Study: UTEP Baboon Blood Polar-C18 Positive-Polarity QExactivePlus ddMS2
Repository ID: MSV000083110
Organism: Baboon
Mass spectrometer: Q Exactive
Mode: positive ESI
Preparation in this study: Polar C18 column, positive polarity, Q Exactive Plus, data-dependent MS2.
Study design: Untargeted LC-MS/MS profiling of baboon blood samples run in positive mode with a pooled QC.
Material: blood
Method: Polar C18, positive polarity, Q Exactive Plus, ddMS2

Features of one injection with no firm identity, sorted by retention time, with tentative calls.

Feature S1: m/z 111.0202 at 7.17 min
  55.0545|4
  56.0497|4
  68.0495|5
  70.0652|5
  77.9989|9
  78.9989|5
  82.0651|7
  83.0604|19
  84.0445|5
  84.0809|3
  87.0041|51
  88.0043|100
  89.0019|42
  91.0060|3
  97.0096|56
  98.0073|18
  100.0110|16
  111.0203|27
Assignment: No confident formula. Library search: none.

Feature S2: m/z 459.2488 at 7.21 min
  81.0699|16 [C6H9+]
  95.0856|16 [C7H11+]
  98.9842|47 [H4O4P+]
  119.0856|22 [C9H11+]
  121.1012|15 [C9H13+]
  133.1013|23 [C10H13+]
  155.0104|14 [C3H8O5P+]
  171.1169|14 [C13H15+]
  173.0211|29 [C3H10O6P+]
  175.1482|18 [C13H19+]
  189.1639|31 [C14H21+]
  203.1796|35 [C15H23+]
  259.2426|14 [C19H31+]
  269.2265|59 [C20H29+]
  287.2371|100 [C20H31O+]
  288.2406|22
  361.2738|32 [C23H37O3+ (H3PO4 lost)]
  459.2483|19 [C23H40O7P+ (precursor)]
Assignment: Tentatively the lipid LPA 20:4 (C23H39O7P, [M+H]+).

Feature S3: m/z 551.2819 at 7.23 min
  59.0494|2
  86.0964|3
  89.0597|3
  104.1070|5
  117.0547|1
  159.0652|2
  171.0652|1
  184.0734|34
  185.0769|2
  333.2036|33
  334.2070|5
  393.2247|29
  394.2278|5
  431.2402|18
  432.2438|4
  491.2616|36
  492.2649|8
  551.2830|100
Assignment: Neutral losses: C2H4O2 to 491.2616. Small ions: 159.0652 C7H11O4+, 104.1070 C5H14NO+, 89.0597 C4H9O2+, 86.0964 C5H12N+, 59.0494 C3H7O+. No confident formula. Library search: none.

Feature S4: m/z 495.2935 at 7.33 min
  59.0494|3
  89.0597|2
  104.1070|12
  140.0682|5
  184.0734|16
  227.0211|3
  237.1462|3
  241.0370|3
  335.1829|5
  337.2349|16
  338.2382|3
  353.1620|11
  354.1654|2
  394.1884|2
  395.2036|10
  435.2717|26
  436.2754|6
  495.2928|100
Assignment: Neutral losses: C2H4O2 to 435.2717. Small ions: 104.1070 C5H14NO+, 89.0597 C4H9O2+, 59.0494 C3H7O+. No confident formula. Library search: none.

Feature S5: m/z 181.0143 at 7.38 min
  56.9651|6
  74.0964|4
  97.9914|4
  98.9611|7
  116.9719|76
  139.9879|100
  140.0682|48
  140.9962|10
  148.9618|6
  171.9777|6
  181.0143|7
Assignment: Reads as inorganic or metal-containing ion.

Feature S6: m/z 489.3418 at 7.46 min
  69.0336|52 [C4H5O+]
  81.0335|40 [C5H5O+]
  81.0699|15 [C6H9+]
  83.0491|21 [C5H7O+]
  95.0855|20 [C7H11+]
  99.0441|18 [C5H7O2+]
  109.1013|14 [C8H13+]
  111.0441|25 [C6H7O2+]
  129.0546|100 [C6H9O3+]
  147.0652|27 [C6H11O4+]
  159.0652|51 [C7H11O4+]
  265.2527|34 [C18H33O+]
  277.2163|29
  295.2268|79 [C18H31O3+]
  296.2303|16
  411.3106|69 [C24H43O5+ (C2H6O3 lost)]
  412.3195|16
  429.3212|18 [C24H45O6+ (C2H4O2 lost)]
Assignment: Ion C26H49O8+, likely [M+H]+ of C26H48O8; structure open.

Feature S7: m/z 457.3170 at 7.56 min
  57.0338|10 [C3H5O+]
  67.0544|5 [C5H7+]
  69.0700|9 [C5H9+]
  81.0699|9 [C6H9+]
  83.0855|8 [C6H11+]
  85.0285|6 [C4H5O2+]
  95.0855|11 [C7H11+]
  97.1013|8 [C7H13+]
  109.1012|7 [C8H13+]
  111.1169|5 [C8H15+]
  117.0546|18 [C5H9O3+]
  159.0652|100 [C7H11O4+]
  160.0686|7
  245.2267|4 [C18H29+]
  263.2372|10 [C18H31O+]
  379.2844|16 [C23H39O4+ (C2H6O3 lost)]
  397.2948|18 [C23H41O5+ (C2H4O2 lost)]
  398.2978|4
Assignment: Tentative composition C25H45O7+.

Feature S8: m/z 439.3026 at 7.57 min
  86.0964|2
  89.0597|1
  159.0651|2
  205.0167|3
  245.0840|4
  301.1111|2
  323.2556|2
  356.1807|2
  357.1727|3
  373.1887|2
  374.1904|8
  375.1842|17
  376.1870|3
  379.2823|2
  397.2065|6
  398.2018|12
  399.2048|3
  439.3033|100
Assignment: Neutral losses: C2H4O2 to 379.2823. Small ions: 89.0597 C4H9O2+, 86.0964 C5H12N+. No confident formula. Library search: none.

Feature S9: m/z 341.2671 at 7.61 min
  55.0546|32 [C4H7+]
  57.0702|36 [C4H9+]
  60.0446|100
  67.0543|25 [C5H7+]
  69.0700|89 [C5H9+]
  81.0699|56 [C6H9+]
  83.0855|98 [C6H11+]
  95.0855|60 [C7H11+]
  97.1012|89 [C7H13+]
  109.1012|46 [C8H13+]
  111.1168|38 [C8H15+]
  133.1012|29 [C10H13+]
  142.1590|28
  147.1168|26 [C11H15+]
  245.2265|34 [C18H29+ (C2H8O4 lost)]
  263.2370|43 [C18H31O+ (C2H6O3 lost)]
  280.2635|31
  298.2740|67
Assignment: The ion is C20H37O4+.

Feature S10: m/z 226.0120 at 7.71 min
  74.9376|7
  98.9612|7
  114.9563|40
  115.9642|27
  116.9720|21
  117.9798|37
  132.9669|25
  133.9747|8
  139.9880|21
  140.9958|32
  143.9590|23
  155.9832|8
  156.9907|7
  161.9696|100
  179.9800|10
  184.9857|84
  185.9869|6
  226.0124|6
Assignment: Reads as inorganic or metal-containing ion.

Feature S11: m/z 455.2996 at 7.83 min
  57.0338|8 [C3H5O+]
  67.0544|14 [C5H7+]
  71.0492|12 [C4H7O+]
  81.0699|24 [C6H9+]
  83.0855|8 [C6H11+]
  93.0699|6 [C7H9+]
  95.0855|25 [C7H11+]
  109.1012|15 [C8H13+]
  121.1012|11 [C9H13+]
  123.1168|8 [C9H15+]
  135.1168|9 [C10H15+]
  149.1325|8 [C11H17+]
  159.0652|100 [C7H11O4+]
  193.1588|11 [C13H21O+]
  261.2213|11 [C18H29O+]
  279.2319|28 [C18H31O2+]
  395.2792|43 [C23H39O5+ (C2H4O2 lost)]
  396.2822|10
Assignment: Tentative composition C25H43O7+.

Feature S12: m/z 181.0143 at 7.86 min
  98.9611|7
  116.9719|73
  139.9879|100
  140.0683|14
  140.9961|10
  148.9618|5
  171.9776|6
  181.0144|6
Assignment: Reads as inorganic or metal-containing ion.

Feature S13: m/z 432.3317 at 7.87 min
  57.0702|21 [C4H9+]
  59.0494|23 [C3H7O+]
  81.0699|18 [C6H9+]
  83.0856|17 [C6H11+]
  86.0964|66
  95.0855|23 [C7H11+]
  117.0546|89 [C5H9O3+]
  155.0703|29 [C8H11O3+]
  163.0155|17
  184.0735|18 [C9H12O4+•]
  319.1941|100
  320.1972|15
  337.2050|82
  355.2835|23 [C21H39O4+ (C2H7NO2 lost)]
  360.2209|73
  375.1714|15
  397.2946|83 [C23H41O5+ (H2O + NH3 lost)]
  398.2986|15
Assignment: The ion is C23H46NO6+. This ion alone may not settle the call.

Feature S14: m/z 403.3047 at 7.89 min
  57.0702|11 [C4H9+]
  69.0336|100 [C4H5O+]
  71.0856|10 [C5H11+]
  81.0336|8 [C5H5O+]
  81.0699|6 [C6H9+]
  83.0491|14 [C5H7O+]
  85.0284|11 [C4H5O2+]
  85.1012|7 [C6H13+]
  95.0856|11 [C7H11+]
  99.0442|6 [C5H7O2+]
  109.1013|6 [C8H13+]
  111.0440|16 [C6H7O2+]
  129.0546|52 [C6H9O3+]
  147.0652|58 [C6H11O4+]
  184.0733|7
  363.2505|7
  385.2946|28 [C22H41O5+ (H2O lost)]
  386.2981|6
Assignment: Tentatively Span 40, CCCCCCCCCCCCCCCC(=O)OCC(O)C1OCC(O)C1O or a related isomer (C22H42O6, [M+H]+). Class: Fatty Acyls.
Candidates, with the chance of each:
  Span 40, CCCCCCCCCCCCCCCC(=O)OCC(O)C1OCC(O)C1O as [M+H]+ (65%)
  CCCCCCCCCCCCCCCC(=O)OC(C(O)CO)C(O)C(O)CO as [M+H-H2O]+ (7%)
  CCCCCCCCCCCCCCCC(=O)OC(CO)C(O)C(O)C(O)CO as [M+H-H2O]+ (6%)
  2,3,4,5,6-pentahydroxyhexyl hexadecanoate, CCCCCCCCCCCCCCCC(=O)OCC(O)C(O)C(O)C(O)CO as [M+H-H2O]+ (5%)
  CCCCCCCCCCCCCCCC(=O)OC(CO)C1OCC(O)C1O as [M+H]+ (4%)
  other (13%)

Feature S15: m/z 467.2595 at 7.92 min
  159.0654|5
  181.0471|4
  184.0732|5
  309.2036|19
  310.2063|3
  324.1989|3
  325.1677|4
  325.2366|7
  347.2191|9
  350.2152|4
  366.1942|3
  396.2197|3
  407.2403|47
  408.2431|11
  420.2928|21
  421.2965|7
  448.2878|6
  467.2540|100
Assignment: Small ions: 159.0654 C7H11O4+. No confident formula. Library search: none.
